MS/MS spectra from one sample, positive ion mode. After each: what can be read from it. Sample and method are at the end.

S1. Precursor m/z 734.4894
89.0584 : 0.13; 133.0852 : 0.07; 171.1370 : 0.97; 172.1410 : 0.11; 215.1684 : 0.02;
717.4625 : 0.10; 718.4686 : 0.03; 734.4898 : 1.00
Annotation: [M+NH4]+ of C34H68O15, probably CCCCCCCC(=O)OCCOCCOCCOCCOCCOCCOCCOCCOCCOCCOCCOCCOCCO. Likely class: Fatty Acyls. Eluted at 301 s.
Possible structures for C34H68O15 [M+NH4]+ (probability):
- 74% CCCCCCCC(=O)OCCOCCOCCOCCOCCOCCOCCOCCOCCOCCOCCOCCOCCO
- 4% CCCCC(CC)C(=O)OCCOCCOCCOCCOCCOCCOCCOCCOCCOCCOCCOCCOCCO
- 22% other
Fragment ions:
- 734.4898 = precursor
- 717.4625 = C34H69O15+ (NH3 lost)
- 171.1370 = C10H19O2+
- 133.0852 = C6H13O3+

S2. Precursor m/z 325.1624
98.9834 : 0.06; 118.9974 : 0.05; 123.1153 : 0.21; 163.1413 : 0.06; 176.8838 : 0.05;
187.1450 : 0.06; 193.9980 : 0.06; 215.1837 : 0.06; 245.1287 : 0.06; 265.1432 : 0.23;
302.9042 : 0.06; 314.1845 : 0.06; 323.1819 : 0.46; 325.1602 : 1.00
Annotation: Best ion formula, uncertain: C15H26NaO6+. This scan alone may not settle the call. Eluted at 298 s.

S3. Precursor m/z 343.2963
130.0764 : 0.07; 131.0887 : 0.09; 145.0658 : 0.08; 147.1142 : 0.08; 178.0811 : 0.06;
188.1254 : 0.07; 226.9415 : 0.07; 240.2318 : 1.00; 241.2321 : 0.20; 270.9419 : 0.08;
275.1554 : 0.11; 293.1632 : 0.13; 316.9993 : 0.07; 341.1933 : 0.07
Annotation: Best ion formula, uncertain: C19H39N2O3+. Eluted at 279 s.
Fragment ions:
- 240.2318 = C15H30NO+

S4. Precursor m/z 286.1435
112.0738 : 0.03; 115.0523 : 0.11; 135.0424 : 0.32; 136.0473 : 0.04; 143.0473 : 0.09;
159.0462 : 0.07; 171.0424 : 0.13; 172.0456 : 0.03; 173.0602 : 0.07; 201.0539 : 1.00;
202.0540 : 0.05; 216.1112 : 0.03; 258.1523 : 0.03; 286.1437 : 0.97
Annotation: The ion is C17H20NO3+. Likely class: Benzodioxoles. This scan alone may not settle the call. Eluted at 295 s.
Fragment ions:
- 286.1437 = precursor
- 201.0539 = C12H9O3+ (C5H11N lost)
- 173.0602 = C11H9O2+

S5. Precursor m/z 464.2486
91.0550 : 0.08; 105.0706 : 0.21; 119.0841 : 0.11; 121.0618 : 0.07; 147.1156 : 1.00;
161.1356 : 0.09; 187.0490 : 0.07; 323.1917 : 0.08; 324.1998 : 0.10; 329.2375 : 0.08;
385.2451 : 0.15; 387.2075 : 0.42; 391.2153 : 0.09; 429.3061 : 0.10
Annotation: Best ion formula, uncertain: C21H38NO10+. This scan alone may not settle the call. Eluted at 292 s.
Fragment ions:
- 385.2451 = C20H35NO6+•
- 324.1998 = C14H30NO7+
- 147.1156 = C11H15+
- 105.0706 = C8H9+
- 91.0550 = C7H7+

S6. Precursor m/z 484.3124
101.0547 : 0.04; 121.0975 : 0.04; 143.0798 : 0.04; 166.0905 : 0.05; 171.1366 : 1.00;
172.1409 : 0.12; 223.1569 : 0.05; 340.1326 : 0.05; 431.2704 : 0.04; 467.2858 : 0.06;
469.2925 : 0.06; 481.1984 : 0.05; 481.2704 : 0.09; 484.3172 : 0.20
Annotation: [M+NH4]+ of C22H42O10, probably CCCCCCCC(=O)OCCOCCOCCOCCOCCOCCOCC(=O)O. This scan alone may not settle the call. Eluted at 297 s.
Possible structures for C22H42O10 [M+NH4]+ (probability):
- 71% CCCCCCCC(=O)OCCOCCOCCOCCOCCOCCOCC(=O)O
- 29% other
Fragment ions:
- 467.2858 = C22H43O10+ (NH3 lost)
- 171.1366 = C10H19O2+

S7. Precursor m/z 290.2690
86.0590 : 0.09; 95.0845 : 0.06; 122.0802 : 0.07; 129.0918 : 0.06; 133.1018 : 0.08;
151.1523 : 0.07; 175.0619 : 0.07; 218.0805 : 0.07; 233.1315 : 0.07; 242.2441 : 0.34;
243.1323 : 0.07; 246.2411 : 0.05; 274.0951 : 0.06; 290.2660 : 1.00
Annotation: Low-mass fragments fit 122.0802 C4H12NO3+, 86.0590 C4H8NO+. Eluted at 293 s.

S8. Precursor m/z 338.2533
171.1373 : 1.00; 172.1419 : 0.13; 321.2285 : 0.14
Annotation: [M+NH4]+ of C16H32O6, probably 2-[2-[2-(2-hydroxyethoxy)ethoxy]ethoxy]ethyl octanoate, CCCCCCCC(=O)OCCOCCOCCOCCO. Likely class: Fatty Acyls. Eluted at 289 s.
Possible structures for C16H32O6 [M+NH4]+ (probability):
- 70% 2-[2-[2-(2-hydroxyethoxy)ethoxy]ethoxy]ethyl octanoate, CCCCCCCC(=O)OCCOCCOCCOCCO
- 4% CCCCC(CC)C(=O)OCCOCCOCCOCCO
- 26% other
Fragment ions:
- 321.2285 = C16H33O6+ (NH3 lost)
- 171.1373 = C10H19O2+

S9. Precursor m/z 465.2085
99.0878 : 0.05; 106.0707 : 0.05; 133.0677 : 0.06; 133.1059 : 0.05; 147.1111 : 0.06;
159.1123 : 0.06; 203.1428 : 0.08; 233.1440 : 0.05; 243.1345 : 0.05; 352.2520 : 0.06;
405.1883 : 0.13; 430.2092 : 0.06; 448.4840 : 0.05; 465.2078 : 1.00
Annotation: Mass differences fit C2H4O2 to 405.1883. Eluted at 286 s.

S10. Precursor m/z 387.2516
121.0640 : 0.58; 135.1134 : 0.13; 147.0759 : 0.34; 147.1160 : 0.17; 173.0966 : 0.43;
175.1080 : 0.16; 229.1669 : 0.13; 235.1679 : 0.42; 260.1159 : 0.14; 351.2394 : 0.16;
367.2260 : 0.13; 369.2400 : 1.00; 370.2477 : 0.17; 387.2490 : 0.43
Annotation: Best ion formula, uncertain: C24H35O4+. Eluted at 271 s.
Possible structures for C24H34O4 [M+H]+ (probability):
- 14% CC12C=CC(=O)C=C1CCC1C2CCC2(C)C(C(CO)CCC(=O)O)CCC12
- 8% CC(=O)OCC(C)C1(O)CCC2C3CCC4=CC(=O)C=CC4(C)C3CCC21C
- 5% CC(=O)C1(C(C)C(O)O)CCC2C3CCC4=CC(=O)C=CC4(C)C3CCC21C
- 4% 7alpha-Hydroxy-3-oxochola-1,4-dien-24-oic Acid, CC(CCC(=O)O)C1CCC2C3C(O)CC4=CC(=O)C=CC4(C)C3CCC12C
- 4% CC(C)OC1(C(=O)CO)CCC2C3CCC4=CC(=O)C=CC4(C)C3CCC21C
- 65% other
Fragment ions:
- 387.2490 = precursor
- 370.2477 = C24H34O3+•
- 369.2400 = C24H33O3+ (H2O lost)
- 235.1679 = C15H23O2+
- 173.0966 = C12H13O+
- 147.1160 = C11H15+
- 121.0640 = C8H9O+

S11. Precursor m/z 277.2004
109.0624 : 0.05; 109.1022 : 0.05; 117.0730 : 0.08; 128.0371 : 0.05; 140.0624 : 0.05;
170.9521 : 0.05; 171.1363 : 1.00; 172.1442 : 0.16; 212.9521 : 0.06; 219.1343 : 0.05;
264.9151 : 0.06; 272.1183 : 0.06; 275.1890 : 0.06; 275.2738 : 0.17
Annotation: Best ion formula, uncertain: C14H29O5+. This scan alone may not settle the call. Eluted at 287 s.

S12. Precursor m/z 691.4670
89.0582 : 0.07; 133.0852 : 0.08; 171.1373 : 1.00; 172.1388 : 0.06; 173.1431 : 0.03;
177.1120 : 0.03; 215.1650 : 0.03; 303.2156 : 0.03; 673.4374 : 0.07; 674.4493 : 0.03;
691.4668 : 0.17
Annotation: [M+NH4]+ of C32H64O14; best candidate, uncertain: CCCCCCCC(=O)OCCOCCOCCOCCOCCOCCOCCOCCOCCOCCOCCOCCO. Likely class: Fatty Acyls. What was isolated is the M+1 isotope of that ion. Eluted at 301 s.

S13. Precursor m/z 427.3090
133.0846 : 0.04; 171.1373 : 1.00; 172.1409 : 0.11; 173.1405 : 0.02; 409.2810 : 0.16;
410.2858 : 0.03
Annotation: Tentative formulas, best first: C25H39N4O2+ 0.19; C22H43N4O2S+ 0.13. Eluted at 294 s.

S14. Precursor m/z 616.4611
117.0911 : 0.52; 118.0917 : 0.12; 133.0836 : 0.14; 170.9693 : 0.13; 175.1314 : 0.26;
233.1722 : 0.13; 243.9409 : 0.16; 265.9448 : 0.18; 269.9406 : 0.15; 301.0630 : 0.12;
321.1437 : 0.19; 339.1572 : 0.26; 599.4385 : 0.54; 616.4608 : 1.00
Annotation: The ion is C30H66NO11+. This scan alone may not settle the call. Eluted at 298 s.

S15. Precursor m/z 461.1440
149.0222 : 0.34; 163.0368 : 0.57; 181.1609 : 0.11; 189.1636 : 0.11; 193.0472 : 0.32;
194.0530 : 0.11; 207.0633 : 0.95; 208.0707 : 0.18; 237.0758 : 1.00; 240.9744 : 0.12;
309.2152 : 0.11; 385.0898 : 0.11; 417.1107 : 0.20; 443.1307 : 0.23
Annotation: Best ion formula, uncertain: C23H25O10+. This scan alone may not settle the call. Eluted at 279 s.

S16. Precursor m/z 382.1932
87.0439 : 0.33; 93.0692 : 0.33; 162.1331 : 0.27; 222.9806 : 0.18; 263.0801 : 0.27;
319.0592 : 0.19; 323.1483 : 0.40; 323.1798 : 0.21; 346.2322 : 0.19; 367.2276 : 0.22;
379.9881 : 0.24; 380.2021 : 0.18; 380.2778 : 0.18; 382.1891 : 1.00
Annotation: Best ion formula, uncertain: C22H25FN3O2+. This scan alone may not settle the call. Eluted at 279 s.

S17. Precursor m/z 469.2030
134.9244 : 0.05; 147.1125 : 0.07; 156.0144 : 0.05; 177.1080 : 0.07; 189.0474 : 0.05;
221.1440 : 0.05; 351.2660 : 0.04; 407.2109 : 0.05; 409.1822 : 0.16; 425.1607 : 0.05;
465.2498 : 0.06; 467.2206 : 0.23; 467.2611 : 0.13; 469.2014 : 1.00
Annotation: Best ion formula, uncertain: C21H34NaO10+. This scan alone may not settle the call. Eluted at 291 s.

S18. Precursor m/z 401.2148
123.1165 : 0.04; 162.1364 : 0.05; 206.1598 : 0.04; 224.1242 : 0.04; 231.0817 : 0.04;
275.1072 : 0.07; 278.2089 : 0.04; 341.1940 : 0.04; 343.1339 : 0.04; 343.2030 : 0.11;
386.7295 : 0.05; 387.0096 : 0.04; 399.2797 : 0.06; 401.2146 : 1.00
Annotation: The ion is C18H34NaO8+. This scan alone may not settle the call. Eluted at 295 s.

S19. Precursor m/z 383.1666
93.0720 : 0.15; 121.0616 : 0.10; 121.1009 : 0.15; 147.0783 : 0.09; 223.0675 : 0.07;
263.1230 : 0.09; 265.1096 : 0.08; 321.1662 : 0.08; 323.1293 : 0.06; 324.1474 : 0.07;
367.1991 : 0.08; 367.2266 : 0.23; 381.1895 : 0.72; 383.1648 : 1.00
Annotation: Best ion formula, uncertain: C17H28NaO8+. This scan alone may not settle the call. Eluted at 277 s.

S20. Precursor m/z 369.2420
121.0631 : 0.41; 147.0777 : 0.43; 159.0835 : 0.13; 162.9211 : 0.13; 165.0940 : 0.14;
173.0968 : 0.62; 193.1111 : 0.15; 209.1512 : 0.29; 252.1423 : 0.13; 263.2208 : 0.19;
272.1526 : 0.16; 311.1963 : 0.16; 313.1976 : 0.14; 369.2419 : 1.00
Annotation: The ion is C24H33O3+. This scan alone may not settle the call. Much of the strong signal is not assigned to this ion. Eluted at 280 s.

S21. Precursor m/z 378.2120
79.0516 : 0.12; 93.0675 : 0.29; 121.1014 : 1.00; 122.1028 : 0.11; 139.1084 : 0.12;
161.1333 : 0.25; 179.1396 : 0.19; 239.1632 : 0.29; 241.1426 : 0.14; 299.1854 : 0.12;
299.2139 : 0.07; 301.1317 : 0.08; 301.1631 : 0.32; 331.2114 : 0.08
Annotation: Best ion formula, uncertain: C17H32NO8+. This scan alone may not settle the call. Eluted at 277 s.
Fragment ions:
- 301.1631 = C15H25O6+ (C2H7NO2 lost)
- 299.1854 = C16H27O5+ (CH5NO3 lost)
- 241.1426 = C13H21O4+
- 239.1632 = C14H23O3+
- 121.1014 = C9H13+

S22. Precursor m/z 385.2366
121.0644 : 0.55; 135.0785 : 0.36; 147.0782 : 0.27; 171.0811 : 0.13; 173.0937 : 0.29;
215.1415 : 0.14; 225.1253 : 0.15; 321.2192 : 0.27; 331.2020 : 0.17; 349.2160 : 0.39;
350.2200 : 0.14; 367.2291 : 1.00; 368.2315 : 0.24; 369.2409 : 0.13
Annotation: The ion is C24H33O4+. This scan alone may not settle the call. Eluted at 273 s.

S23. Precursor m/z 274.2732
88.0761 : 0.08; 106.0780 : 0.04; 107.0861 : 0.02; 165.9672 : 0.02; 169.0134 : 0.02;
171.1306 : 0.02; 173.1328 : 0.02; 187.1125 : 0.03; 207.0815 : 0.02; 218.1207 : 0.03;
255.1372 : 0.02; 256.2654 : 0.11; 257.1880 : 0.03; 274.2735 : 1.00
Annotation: C16H36NO2+; most likely C16H35NO2 as [M+H]+. No structure assigned. Eluted at 289 s.

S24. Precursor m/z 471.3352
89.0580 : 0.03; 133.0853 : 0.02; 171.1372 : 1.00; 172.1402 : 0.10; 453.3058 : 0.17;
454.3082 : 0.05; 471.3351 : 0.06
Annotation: Tentative formulas, best first: C27H43N4O3+ 0.12. Eluted at 294 s.

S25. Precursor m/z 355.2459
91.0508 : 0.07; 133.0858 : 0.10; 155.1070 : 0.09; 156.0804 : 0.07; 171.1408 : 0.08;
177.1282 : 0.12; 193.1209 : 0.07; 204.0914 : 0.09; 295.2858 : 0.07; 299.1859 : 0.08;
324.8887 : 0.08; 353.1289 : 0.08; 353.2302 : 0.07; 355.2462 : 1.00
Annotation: Best ion formula, uncertain: C18H36NaO5+. Another ion of the same compound would help confirm this. Eluted at 286 s.

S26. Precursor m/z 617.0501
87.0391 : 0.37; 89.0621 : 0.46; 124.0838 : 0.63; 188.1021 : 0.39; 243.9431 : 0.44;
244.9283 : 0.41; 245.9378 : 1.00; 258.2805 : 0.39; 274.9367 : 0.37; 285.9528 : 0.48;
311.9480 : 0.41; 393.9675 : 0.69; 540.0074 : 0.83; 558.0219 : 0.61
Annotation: Likely inorganic or metal-containing ion. This scan alone may not settle the call. Eluted at 273 s.

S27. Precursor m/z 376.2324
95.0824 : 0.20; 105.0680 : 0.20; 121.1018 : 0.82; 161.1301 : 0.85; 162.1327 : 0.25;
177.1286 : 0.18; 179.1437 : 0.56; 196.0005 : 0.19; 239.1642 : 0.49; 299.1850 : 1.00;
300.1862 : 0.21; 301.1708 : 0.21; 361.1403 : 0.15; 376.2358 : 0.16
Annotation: The ion is C18H34NO7+. This scan alone may not settle the call. Eluted at 278 s.

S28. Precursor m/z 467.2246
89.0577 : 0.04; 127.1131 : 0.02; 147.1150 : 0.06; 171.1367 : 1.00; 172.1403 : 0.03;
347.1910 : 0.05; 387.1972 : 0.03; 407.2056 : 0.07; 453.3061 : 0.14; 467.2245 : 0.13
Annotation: Best ion formula, uncertain: C22H36NaO9+. This scan alone may not settle the call. Eluted at 293 s.
Fragment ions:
- 467.2245 = precursor
- 171.1367 = C10H19O2+

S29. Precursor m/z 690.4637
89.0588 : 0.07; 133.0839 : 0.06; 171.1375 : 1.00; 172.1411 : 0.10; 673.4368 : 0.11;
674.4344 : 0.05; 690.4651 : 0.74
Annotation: [M+NH4]+ of C32H64O14, probably CCCCCCCC(=O)OCCOCCOCCOCCOCCOCCOCCOCCOCCOCCOCCOCCO. Likely class: Fatty Acyls. Eluted at 299 s.
Possible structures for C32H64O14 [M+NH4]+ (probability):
- 78% CCCCCCCC(=O)OCCOCCOCCOCCOCCOCCOCCOCCOCCOCCOCCOCCO
- 22% other
Fragment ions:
- 690.4651 = precursor
- 674.4344 = C31H64NO14+ (CH4 lost)
- 673.4368 = C32H65O14+ (NH3 lost)
- 171.1375 = C10H19O2+
- 89.0588 = C4H9O2+

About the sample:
Organism or sample type: Homo sapiens
Acquired on: maXis
Study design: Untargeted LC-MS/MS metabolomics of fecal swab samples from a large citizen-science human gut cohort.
Material: feces
Extract: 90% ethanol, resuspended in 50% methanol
Clinical group: healthy
Study: AmericanGut3K dataset
